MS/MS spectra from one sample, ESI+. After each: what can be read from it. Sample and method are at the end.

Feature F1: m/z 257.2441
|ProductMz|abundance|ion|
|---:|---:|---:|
|117.0939|999||
|131.1068|811|C7H15O2+|
|89.0593|689||
|251.0460|662||
|197.1883|648|C13H25O+ (C3H8O lost)|
|215.0770|351||
Call: Ion formula probably C16H33O2+. A better scan would help confirm this. Confidence 0.71. Retention time: 5.2 min.

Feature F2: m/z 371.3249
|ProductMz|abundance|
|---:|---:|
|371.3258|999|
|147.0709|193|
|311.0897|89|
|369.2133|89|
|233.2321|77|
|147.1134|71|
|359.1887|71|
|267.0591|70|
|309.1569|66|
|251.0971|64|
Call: Composition C21H43N2O3+; not identified further. A better scan would help confirm this. Retention time: 5.3 min.

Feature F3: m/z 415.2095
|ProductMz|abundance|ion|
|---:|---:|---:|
|119.0850|999|C9H11+|
|135.0802|490|C9H11O+|
|415.2138|481|precursor|
|120.0637|235||
|281.1481|226||
|242.9772|186||
|277.1077|178|C15H17O5+|
|331.2449|150||
|412.3053|129||
|376.0885|117||
Call: Tentatively Dimethyldibenzylidene sorbitol, Cc1ccc(C2OC3COC(c4ccc(C)c(C)c4)OC3C(C(O)CO)O2)cc1C or a related isomer (C24H30O6, [M+H]+). Confidence 0.57. Retention time: 5.3 min.
Structure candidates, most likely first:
  Dimethyldibenzylidene sorbitol, Cc1ccc(C2OC3COC(c4ccc(C)c(C)c4)OC3C(C(O)CO)O2)cc1C as [M+H]+, p=0.30
  CCc1ccc(C2OC3COC(c4ccc(CC)cc4)OC3C(C(O)CO)O2)cc1 as [M+H]+, p=0.09
  Schizandrin, COc1cc2c(c(OC)c1OC)-c1c(cc(OC)c(OC)c1OC)CC(C)(O)C(C)C2 as [M+H-H2O]+, p=0.03
  other, p=0.58

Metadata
Organism: Staphylococcus aureus
Instrument: maXis
Sample: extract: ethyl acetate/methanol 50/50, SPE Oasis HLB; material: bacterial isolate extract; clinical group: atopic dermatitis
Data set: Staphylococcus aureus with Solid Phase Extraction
Tags: metabolomics, LC-MS
Repository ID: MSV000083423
